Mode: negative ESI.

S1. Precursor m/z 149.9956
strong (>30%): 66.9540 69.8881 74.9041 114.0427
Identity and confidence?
Reads as inorganic or metal-containing ion. Confidence 0.65. RT = 1325 s Energy setting: 53.

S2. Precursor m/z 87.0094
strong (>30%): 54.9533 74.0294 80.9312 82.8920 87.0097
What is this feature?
Reads as inorganic or metal-containing ion. Confidence 0.65. RT = 1104 s Energy setting: 53.

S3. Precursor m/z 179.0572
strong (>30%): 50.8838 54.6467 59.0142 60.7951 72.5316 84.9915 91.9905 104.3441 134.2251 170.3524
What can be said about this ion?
Ion formula probably C7H7N4O2-. Some main peaks are unassigned, so the spectrum may be mixed. RT = 1114 s Energy setting: 53.

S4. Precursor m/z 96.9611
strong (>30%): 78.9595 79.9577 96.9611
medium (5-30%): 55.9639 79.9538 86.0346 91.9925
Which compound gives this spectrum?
Reads as inorganic or metal-containing ion. Confidence 0.65. RT = 1063 s Energy setting: 53.

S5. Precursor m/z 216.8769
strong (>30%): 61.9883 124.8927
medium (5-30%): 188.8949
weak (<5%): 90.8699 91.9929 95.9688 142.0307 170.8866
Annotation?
Reads as inorganic or metal-containing ion. Confidence 0.80. RT = 1653 s Energy setting: 53.

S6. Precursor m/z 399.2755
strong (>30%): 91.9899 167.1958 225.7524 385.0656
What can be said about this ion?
Ion formula probably C22H39O6-. Some main peaks are unassigned, so the spectrum may be mixed. RT = 1406 s Energy setting: 53.

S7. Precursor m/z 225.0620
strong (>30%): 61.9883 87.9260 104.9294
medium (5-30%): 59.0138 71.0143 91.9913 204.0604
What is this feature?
Low-mass fragments fit 71.0143 C3H3O2-, 59.0138 C2H3O2-. RT = 1509 s Energy setting: 53.

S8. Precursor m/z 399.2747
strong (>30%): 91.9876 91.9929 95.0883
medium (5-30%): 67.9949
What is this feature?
Ion formula probably C22H39O6-. This scan alone may not settle the call. Some main peaks are unassigned, so the spectrum may be mixed. RT = 1050 s Energy setting: 53.

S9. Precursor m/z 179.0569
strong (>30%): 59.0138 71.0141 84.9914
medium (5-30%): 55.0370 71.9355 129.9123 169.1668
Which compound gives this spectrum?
Low-mass fragments fit 71.0141 C3H3O2-, 59.0138 C2H3O2-. RT = 1203 s Energy setting: 53.

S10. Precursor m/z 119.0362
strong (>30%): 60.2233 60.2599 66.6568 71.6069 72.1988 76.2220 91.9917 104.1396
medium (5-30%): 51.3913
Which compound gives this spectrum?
Ion formula probably C5H3N4-. This scan alone may not settle the call. Some main peaks are unassigned, so the spectrum may be mixed. RT = 1008 s Energy setting: 53.

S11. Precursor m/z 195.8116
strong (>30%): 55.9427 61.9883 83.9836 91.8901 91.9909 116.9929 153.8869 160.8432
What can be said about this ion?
Reads as inorganic or metal-containing ion. Confidence 0.65. RT = 1358 s Energy setting: 53.

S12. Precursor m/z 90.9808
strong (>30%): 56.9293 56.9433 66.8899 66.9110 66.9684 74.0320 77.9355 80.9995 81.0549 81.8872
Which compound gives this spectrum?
Reads as inorganic or metal-containing ion. Confidence 0.65. The spectrum may be mixed. RT = 1787 s Energy setting: 53.

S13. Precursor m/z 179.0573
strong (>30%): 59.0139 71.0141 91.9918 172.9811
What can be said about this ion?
Ion formula probably C7H7N4O2-. Confidence 0.79. RT = 1293 s Energy setting: 53.
Annotated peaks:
- 59.0139 C2H3O2-
- 71.0141 C3H3O2-

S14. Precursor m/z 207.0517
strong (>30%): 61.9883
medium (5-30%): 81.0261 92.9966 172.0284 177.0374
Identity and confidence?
Formula candidates: C8H7N4O3- 0.22. RT = 1956 s Energy setting: 53.

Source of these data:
Species: Mus musculus
Mass spectrometer: Thermo Q Exactive Orbitrap
Study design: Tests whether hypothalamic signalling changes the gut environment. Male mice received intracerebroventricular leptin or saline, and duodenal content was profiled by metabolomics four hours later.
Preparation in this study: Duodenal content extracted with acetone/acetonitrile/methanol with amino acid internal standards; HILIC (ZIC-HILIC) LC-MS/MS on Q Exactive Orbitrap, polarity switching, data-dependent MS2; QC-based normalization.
Sample metadata: material: duodenum intestinal content; chromatography: HILIC; Merck SeQuant ZIC-HILIC (150 x 2.1 mm, 5 µm)
Title: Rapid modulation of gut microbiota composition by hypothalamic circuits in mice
